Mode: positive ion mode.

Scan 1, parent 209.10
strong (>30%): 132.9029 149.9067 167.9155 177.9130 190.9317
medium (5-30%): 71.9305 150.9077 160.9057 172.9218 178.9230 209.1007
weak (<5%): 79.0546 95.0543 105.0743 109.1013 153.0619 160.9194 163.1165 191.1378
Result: Likely inorganic or metal-containing ion. Retention 10.5 min.

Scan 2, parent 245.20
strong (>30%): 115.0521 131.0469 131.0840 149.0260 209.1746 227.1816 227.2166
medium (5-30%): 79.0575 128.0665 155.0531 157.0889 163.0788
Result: Likely inorganic or metal-containing ion. A better scan would help confirm this. Retention 10.5 min.

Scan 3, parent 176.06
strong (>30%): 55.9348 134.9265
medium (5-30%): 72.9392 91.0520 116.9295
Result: Likely inorganic or metal-containing ion. A better scan would help confirm this. Retention 10.5 min.

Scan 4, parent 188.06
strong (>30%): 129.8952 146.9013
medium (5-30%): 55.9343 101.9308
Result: Likely inorganic or metal-containing ion. A better scan would help confirm this. Retention 10.5 min.

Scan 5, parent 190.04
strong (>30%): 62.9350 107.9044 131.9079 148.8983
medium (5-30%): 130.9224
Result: Likely inorganic or metal-containing ion. A better scan would help confirm this. Retention 10.5 min.

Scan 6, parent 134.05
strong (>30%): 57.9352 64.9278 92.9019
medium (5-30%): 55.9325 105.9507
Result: Likely inorganic or metal-containing ion. Retention 10.5 min.

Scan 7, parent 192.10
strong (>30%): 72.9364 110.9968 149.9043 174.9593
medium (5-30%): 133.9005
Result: Likely inorganic or metal-containing ion. A better scan would help confirm this. Retention 10.5 min.

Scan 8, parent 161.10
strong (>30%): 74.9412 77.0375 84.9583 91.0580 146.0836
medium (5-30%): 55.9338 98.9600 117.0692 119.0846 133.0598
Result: Likely inorganic or metal-containing ion. A better scan would help confirm this. Retention 10.6 min.

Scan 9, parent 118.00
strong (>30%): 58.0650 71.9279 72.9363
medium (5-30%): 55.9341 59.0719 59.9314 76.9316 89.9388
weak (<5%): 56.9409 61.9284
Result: Likely inorganic or metal-containing ion. Retention 10.6 min.

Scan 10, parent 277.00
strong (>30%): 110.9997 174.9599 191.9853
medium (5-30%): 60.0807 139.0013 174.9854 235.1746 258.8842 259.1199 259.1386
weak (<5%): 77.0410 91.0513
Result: Likely inorganic or metal-containing ion. A better scan would help confirm this. Retention 10.6 min.

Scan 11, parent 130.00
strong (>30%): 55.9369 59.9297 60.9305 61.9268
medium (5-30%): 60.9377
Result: Likely inorganic or metal-containing ion. Retention 10.6 min.

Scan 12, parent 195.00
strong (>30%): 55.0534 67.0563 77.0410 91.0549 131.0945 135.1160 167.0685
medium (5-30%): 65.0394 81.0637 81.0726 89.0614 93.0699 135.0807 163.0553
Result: No confident formula. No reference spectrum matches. Retention 10.6 min.

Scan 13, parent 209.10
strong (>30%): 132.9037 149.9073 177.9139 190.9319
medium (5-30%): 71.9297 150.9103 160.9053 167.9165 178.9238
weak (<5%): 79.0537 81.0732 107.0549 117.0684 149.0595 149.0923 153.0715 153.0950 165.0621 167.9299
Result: Likely inorganic or metal-containing ion. Retention 10.6 min.

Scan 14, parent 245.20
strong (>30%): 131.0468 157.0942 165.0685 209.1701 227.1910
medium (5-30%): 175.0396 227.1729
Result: Likely inorganic or metal-containing ion. A better scan would help confirm this. Retention 10.6 min.

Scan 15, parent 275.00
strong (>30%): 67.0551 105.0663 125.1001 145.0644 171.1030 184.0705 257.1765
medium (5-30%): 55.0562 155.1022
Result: No confident formula. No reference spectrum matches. Retention 10.6 min.

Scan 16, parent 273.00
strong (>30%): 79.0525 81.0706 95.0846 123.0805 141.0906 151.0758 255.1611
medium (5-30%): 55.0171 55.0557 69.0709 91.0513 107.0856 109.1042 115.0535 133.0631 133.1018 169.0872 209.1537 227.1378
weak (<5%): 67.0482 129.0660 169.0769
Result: No confident formula. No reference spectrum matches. Retention 10.6 min.

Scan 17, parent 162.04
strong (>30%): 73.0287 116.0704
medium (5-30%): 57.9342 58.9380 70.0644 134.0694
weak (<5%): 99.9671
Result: Low-mass fragments fit 73.0287 C3H5O2+. No confident formula. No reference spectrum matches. Retention 10.6 min.

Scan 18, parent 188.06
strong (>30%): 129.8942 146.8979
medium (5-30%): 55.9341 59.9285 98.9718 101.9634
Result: Likely inorganic or metal-containing ion. Retention 10.6 min.

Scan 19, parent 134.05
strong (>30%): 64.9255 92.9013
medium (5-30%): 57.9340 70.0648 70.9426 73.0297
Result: Likely inorganic or metal-containing ion. A better scan would help confirm this. Retention 10.6 min.

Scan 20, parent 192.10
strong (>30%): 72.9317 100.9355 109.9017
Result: Likely inorganic or metal-containing ion. A better scan would help confirm this. Retention 10.6 min.

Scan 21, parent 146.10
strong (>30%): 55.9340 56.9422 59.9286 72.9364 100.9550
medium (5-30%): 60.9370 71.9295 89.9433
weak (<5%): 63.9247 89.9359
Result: Likely inorganic or metal-containing ion. Retention 10.6 min.

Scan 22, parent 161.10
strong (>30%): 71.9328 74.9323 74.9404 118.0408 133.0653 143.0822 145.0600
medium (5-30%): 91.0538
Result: Likely inorganic or metal-containing ion. A better scan would help confirm this. Retention 10.6 min.

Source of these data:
Organism: Mus musculus
Mass spectrometer: ABI Sciex 5600 TripleTOF
Preparation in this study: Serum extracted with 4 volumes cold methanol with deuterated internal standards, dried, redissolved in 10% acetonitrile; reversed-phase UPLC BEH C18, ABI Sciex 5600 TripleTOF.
Material: serum
Genotype: Ahr heterozygous (Ahr+/-)
Treatment: none (chow diet)
Run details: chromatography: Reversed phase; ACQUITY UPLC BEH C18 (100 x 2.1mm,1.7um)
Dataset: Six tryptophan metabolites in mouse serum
